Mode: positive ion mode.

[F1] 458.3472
79.054(5) C6H7+
81.070(30) C6H9+
83.086(10) C6H11+
85.065(5) C5H9O+
93.070(13) C7H9+
95.085(55) C7H11+
97.101(10) C7H13+
105.070(7) C8H9+
107.085(26) C8H11+
109.101(58) C8H13+
111.117(7) C8H15+
115.039(12) C5H7O3+
119.085(9) C9H11+
121.101(30)
123.117(40) C9H15+
133.101(9)
135.117(31) C10H15+
137.132(17) C10H17+
145.101(5)
147.117(9)
149.132(61) C11H17+
150.076(7) C5H12NO4+
151.148(5) C11H19+
161.132(8) C12H17+
163.148(92) C12H19+
165.164(8) C12H21+
168.086(7) C5H14NO5+
175.148(14) C13H19+
177.164(56) C13H21+
189.163(10) C14H21+
191.179(24) C14H23+
203.179(14) C15H23+
217.195(20) C16H25+
245.226(11) C18H29+
273.257(100)
291.267(18) C20H35O+
Identity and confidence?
Ion formula probably C25H48NO6+. This spectrum alone may not be enough to confirm it. Confidence 0.61. Observed at 9.7 min.
Structure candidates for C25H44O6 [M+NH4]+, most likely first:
- 8% CCCCCCC(C)(C)c1ccc(OCCOCCOCCOCCOCCO)cc1
- 7% CCCCCCCCCc1ccc(OCCOCCOCCOCCOCCO)cc1
- 85% none of these

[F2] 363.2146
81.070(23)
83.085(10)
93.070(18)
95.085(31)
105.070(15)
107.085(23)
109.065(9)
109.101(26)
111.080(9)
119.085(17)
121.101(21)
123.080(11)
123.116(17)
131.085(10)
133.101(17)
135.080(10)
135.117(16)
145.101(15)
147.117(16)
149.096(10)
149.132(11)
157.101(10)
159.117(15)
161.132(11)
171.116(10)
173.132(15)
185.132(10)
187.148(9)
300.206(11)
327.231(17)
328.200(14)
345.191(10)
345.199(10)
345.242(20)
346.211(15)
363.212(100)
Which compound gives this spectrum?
By mass alone: 173.132 C13H17+, 171.116 C13H15+, 161.132 C12H17+, 157.101 C12H13+, 149.132 C11H17+, 149.096 C10H13O+, 135.117 C10H15+, 135.080 C9H11O+, 131.085 C10H11+, 123.116 C9H15+, 123.080 C8H11O+, 119.085 C9H11+, 111.080 C7H11O+, 109.101 C8H13+, 109.065 C7H9O+, 107.085 C8H11+, 105.070 C8H9+, 95.085 C7H11+, 93.070 C7H9+, 83.085 C6H11+, 81.070 C6H9+. No formula scored well. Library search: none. Observed at 9.8 min.

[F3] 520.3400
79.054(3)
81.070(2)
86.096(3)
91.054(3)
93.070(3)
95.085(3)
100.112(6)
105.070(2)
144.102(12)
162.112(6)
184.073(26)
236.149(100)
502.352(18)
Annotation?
C26H51NO7P+; most likely C26H50NO7P as [M+H]+. No structure assigned. Observed at 9.9 min.

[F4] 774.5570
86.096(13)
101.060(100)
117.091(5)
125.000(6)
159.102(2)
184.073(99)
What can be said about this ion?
By mass alone: 101.060 C5H9O2+, 86.096 C5H12N+. No formula scored well. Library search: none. Observed at 10.5 min.

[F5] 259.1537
81.070(24) C6H9+
83.086(13) C6H11+
93.070(18) C7H9+
95.085(40) C7H11+
105.070(23) C8H9+
107.085(19) C8H11+
109.101(27) C8H13+
119.085(30) C9H11+
121.101(22)
123.117(13) C9H15+
129.018(100) C5H5O4+
131.085(16) C10H11+
133.101(27)
135.117(17) C10H15+
143.085(20) C11H11+
145.101(30)
147.117(17)
149.132(13) C11H17+
157.101(29) C12H13+
159.117(32)
161.097(10) C11H13O+ (C2H10O4 lost)
161.132(23) C12H17+ (CH6O5 lost)
163.148(10) C12H19+ (CH4O5 lost)
171.116(24)
173.132(21)
175.148(14)
185.080(13) C9H13O4+ (C4H10O lost)
185.096(11)
185.133(25)
189.163(10)
199.148(26)
201.163(39)
203.107(16)
213.163(15)
241.158(31)
241.194(26)
Best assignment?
Ion formula probably C13H23O5+. Confidence 0.58. Observed at 10.5 min.

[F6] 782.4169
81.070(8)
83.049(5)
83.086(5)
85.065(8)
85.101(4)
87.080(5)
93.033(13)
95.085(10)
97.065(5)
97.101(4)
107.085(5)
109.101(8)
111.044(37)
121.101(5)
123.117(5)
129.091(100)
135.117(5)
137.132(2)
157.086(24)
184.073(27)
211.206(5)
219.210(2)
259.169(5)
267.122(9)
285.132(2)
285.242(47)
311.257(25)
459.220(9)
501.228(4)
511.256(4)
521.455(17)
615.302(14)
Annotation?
By mass alone: 157.086 C8H13O3+, 129.091 C7H13O2+, 111.044 C6H7O2+, 109.101 C8H13+, 107.085 C8H11+, 97.065 C6H9O+, 95.085 C7H11+, 93.033 C6H5O+, 87.080 C5H11O+, 85.065 C5H9O+, 83.049 C5H7O+, 81.070 C6H9+. No formula scored well. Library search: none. Observed at 10.7 min.

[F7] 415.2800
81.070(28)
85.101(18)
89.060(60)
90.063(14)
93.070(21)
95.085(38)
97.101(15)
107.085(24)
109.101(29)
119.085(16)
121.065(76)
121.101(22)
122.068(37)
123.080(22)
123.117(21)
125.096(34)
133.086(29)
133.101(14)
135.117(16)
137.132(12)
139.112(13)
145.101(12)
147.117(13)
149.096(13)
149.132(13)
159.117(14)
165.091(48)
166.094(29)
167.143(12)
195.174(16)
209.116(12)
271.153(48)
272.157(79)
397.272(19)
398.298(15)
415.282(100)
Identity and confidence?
By mass alone: 167.143 C11H19O+, 165.091 C10H13O2+, 149.132 C11H17+, 149.096 C10H13O+, 139.112 C9H15O+, 137.132 C10H17+, 135.117 C10H15+, 125.096 C8H13O+, 123.117 C9H15+, 123.080 C8H11O+, 121.065 C8H9O+, 119.085 C9H11+, 109.101 C8H13+, 107.085 C8H11+, 97.101 C7H13+, 95.085 C7H11+, 93.070 C7H9+, 89.060 C4H9O2+, 85.101 C6H13+, 81.070 C6H9+. Often a marker: 89.060 (polyethylene glycol unit); isomers are possible. No formula scored well. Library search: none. Observed at 10.7 min.

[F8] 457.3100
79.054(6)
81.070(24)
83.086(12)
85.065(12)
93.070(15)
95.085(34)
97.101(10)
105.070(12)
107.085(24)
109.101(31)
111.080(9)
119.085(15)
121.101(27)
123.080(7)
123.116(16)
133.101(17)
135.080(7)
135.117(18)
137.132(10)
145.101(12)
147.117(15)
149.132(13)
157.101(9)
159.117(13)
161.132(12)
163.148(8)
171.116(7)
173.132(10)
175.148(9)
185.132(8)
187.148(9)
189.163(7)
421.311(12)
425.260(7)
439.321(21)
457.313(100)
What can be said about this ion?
Ranked ion formulas (unconfirmed): C32H41O2+ (90% of fragment height). Assuming C32H41O2+: fragment formulas: 189.163 C14H21+, 187.148 C14H19+, 185.132 C14H17+, 175.148 C13H19+, 173.132 C13H17+, 171.116 C13H15+, 163.148 C12H19+, 161.132 C12H17+, 157.101 C12H13+, 149.132 C11H17+, 137.132 C10H17+, 135.117 C10H15+, 135.080 C9H11O+, 123.116 C9H15+, 123.080 C8H11O+, 119.085 C9H11+, 111.080 C7H11O+, 109.101 C8H13+, 107.085 C8H11+, 105.070 C8H9+, 97.101 C7H13+, 95.085 C7H11+, 93.070 C7H9+, 85.065 C5H9O+, 83.086 C6H11+, 81.070 C6H9+, 79.054 C6H7+. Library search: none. Observed at 10.9 min.

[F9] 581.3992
81.070(47) C6H9+
83.086(13) C6H11+
91.054(16) C7H7+
93.070(35) C7H9+
95.049(16) C6H7O+
95.085(52) C7H11+
105.070(29) C8H9+
107.085(47) C8H11+
109.101(100) C8H13+
119.086(39) C9H11+
121.101(53)
123.080(18) C8H11O+
123.117(22) C9H15+
125.096(17) C8H13O+
131.085(20) C10H11+
133.101(36)
135.080(17) C9H11O+
135.117(21) C10H15+
137.096(17) C9H13O+
143.086(18) C11H11+
145.101(24)
147.117(26)
149.096(13) C10H13O+
149.132(14) C11H17+
157.101(29) C12H13+
159.117(27)
161.096(16) C11H13O+
161.133(16) C12H17+
163.111(13) C11H15O+
169.101(18) C13H13+
171.117(16) C13H15+
173.133(16) C13H17+
183.117(13) C14H15+
185.132(17) C14H17+
187.148(15) C14H19+
209.132(15) C16H17+
Annotation?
Ion formula probably C40H53O3+. Confidence 0.90. Observed at 11.0 min.

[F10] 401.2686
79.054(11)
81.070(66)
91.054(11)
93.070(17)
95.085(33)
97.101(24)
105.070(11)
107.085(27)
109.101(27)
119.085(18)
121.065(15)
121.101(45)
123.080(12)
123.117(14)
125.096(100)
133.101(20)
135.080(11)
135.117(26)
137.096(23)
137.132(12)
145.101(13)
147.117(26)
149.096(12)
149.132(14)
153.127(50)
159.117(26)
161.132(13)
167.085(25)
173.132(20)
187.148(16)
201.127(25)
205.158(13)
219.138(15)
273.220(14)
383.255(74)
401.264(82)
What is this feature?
By mass alone: 173.132 C13H17+, 161.132 C12H17+, 153.127 C10H17O+, 149.132 C11H17+, 149.096 C10H13O+, 137.132 C10H17+, 137.096 C9H13O+, 135.117 C10H15+, 135.080 C9H11O+, 125.096 C8H13O+, 123.117 C9H15+, 123.080 C8H11O+, 121.065 C8H9O+, 119.085 C9H11+, 109.101 C8H13+, 107.085 C8H11+, 105.070 C8H9+, 97.101 C7H13+, 95.085 C7H11+, 93.070 C7H9+, 91.054 C7H7+, 81.070 C6H9+, 79.054 C6H7+. No formula scored well. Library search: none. Observed at 11.1 min.

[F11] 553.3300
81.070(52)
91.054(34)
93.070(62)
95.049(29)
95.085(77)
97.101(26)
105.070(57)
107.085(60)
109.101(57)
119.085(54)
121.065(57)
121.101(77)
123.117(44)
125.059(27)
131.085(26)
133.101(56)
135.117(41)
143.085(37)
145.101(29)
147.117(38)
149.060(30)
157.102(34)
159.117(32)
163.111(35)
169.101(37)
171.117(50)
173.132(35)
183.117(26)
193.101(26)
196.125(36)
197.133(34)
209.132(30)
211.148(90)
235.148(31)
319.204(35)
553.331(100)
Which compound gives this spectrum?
Ranked ion formulas (unconfirmed): C37H45O4+ (100% of fragment height). The first would be C37H44O4 as [M+H]+. Assuming C37H45O4+: peaks explained: 319.204 C23H27O+, 235.148 C18H19+, 211.148 C16H19+, 209.132 C16H17+, 197.133 C15H17+, 193.101 C15H13+, 183.117 C14H15+, 173.132 C13H17+, 171.117 C13H15+, 169.101 C13H13+, 163.111 C11H15O+, 157.102 C12H13+, 149.060 C9H9O2+, 143.085 C11H11+, 135.117 C10H15+, 131.085 C10H11+, 125.059 C7H9O2+, 123.117 C9H15+, 121.065 C8H9O+, 119.085 C9H11+, 109.101 C8H13+, 107.085 C8H11+, 105.070 C8H9+, 97.101 C7H13+, 95.085 C7H11+, 95.049 C6H7O+, 93.070 C7H9+, 91.054 C7H7+, 81.070 C6H9+. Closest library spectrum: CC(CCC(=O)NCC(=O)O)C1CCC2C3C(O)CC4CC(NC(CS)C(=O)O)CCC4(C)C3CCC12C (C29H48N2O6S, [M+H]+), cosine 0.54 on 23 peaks; too weak to name it. Observed at 11.1 min.

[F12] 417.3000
81.070(29) C6H9+
83.086(26) C6H11+
85.101(18) C6H13+
93.070(17) C7H9+
95.085(35) C7H11+
97.101(9) C7H13+
105.070(10) C8H9+
107.086(17) C8H11+
109.065(8) C7H9O+
109.101(29) C8H13+
119.085(15) C9H11+
121.101(19)
123.117(14) C9H15+
125.096(7) C8H13O+
131.085(8) C10H11+
133.101(15)
135.117(19) C10H15+
137.133(8) C10H17+
145.101(11)
147.117(14)
149.023(100) C8H5O3+
149.132(15) C11H17+
159.117(10)
161.133(11) C12H17+
163.148(12) C12H19+
167.033(9) C8H7O4+
171.117(7) C13H15+
173.132(9) C13H17+
175.148(8) C13H19+
185.132(7) C14H17+
187.148(8) C14H19+
191.179(7) C14H23+
201.164(8) C15H21+
203.180(8) C15H23+
399.280(13)
399.334(11)
What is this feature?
Ion formula probably C26H41O4+. This spectrum alone may not be enough to confirm it. Confidence 0.64. Observed at 11.1 min.

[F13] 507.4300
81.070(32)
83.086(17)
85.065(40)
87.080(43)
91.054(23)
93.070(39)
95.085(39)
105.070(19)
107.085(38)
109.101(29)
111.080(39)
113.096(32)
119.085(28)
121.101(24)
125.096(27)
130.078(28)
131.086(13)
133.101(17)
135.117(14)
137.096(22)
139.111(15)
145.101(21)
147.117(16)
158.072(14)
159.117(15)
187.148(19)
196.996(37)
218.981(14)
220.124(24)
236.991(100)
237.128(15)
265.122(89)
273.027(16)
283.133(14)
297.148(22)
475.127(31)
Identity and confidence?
By mass alone: 139.111 C9H15O+, 137.096 C9H13O+, 135.117 C10H15+, 131.086 C10H11+, 125.096 C8H13O+, 119.085 C9H11+, 113.096 C7H13O+, 111.080 C7H11O+, 109.101 C8H13+, 107.085 C8H11+, 105.070 C8H9+, 95.085 C7H11+, 93.070 C7H9+, 91.054 C7H7+, 87.080 C5H11O+, 85.065 C5H9O+, 83.086 C6H11+, 81.070 C6H9+. Often a marker: 91.054 (benzyl or tropylium); isomers are possible. No formula scored well. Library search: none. Observed at 11.1 min.

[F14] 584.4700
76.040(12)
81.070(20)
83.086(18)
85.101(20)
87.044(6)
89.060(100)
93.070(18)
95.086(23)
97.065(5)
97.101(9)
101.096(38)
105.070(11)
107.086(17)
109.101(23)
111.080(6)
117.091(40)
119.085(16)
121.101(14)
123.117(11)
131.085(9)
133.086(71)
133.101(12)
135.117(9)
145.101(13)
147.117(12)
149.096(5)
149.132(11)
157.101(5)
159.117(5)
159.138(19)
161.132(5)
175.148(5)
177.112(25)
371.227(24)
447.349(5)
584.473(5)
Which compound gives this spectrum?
By mass alone: 161.132 C12H17+, 159.138 C9H19O2+, 157.101 C12H13+, 149.132 C11H17+, 149.096 C10H13O+, 135.117 C10H15+, 131.085 C10H11+, 123.117 C9H15+, 119.085 C9H11+, 117.091 C6H13O2+, 111.080 C7H11O+, 109.101 C8H13+, 107.086 C8H11+, 105.070 C8H9+, 101.096 C6H13O+, 97.101 C7H13+, 95.086 C7H11+, 93.070 C7H9+, 89.060 C4H9O2+, 87.044 C4H7O2+, 85.101 C6H13+, 83.086 C6H11+, 81.070 C6H9+, 76.040 C2H6NO2+. Often a marker: 89.060 (polyethylene glycol unit); isomers are possible. No formula scored well. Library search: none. Observed at 11.2 min.

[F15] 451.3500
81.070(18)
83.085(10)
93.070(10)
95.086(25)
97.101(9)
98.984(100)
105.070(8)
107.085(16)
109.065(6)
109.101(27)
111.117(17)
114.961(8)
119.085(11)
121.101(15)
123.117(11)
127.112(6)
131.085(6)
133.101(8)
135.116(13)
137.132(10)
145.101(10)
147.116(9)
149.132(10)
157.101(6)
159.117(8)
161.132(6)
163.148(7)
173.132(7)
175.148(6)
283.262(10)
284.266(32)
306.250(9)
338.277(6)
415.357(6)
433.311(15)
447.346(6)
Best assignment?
By mass alone: 173.132 C13H17+, 163.148 C12H19+, 161.132 C12H17+, 157.101 C12H13+, 149.132 C11H17+, 137.132 C10H17+, 135.116 C10H15+, 131.085 C10H11+, 127.112 C8H15O+, 123.117 C9H15+, 119.085 C9H11+, 111.117 C8H15+, 109.101 C8H13+, 109.065 C7H9O+, 107.085 C8H11+, 105.070 C8H9+, 97.101 C7H13+, 95.086 C7H11+, 93.070 C7H9+, 83.085 C6H11+, 81.070 C6H9+. No formula scored well. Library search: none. Observed at 11.4 min.

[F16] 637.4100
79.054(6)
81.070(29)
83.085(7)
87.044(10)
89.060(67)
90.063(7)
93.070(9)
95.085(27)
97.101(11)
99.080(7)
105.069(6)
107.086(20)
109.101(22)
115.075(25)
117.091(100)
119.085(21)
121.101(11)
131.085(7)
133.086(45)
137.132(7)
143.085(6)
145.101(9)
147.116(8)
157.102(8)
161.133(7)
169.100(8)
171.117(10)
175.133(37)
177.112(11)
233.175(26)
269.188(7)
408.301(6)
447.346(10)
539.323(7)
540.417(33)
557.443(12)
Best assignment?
Precursor loses HPO3 to 557.443. By mass alone: 169.100 C13H13+, 161.133 C12H17+, 143.085 C11H11+, 137.132 C10H17+, 131.085 C10H11+, 119.085 C9H11+, 117.091 C6H13O2+, 115.075 C6H11O2+, 109.101 C8H13+, 107.086 C8H11+, 105.069 C8H9+, 99.080 C6H11O+, 97.101 C7H13+, 95.085 C7H11+, 93.070 C7H9+, 89.060 C4H9O2+, 87.044 C4H7O2+, 83.085 C6H11+, 81.070 C6H9+, 79.054 C6H7+. Often a marker: 89.060 (polyethylene glycol unit); isomers are possible. No formula scored well. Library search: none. Observed at 11.5 min.
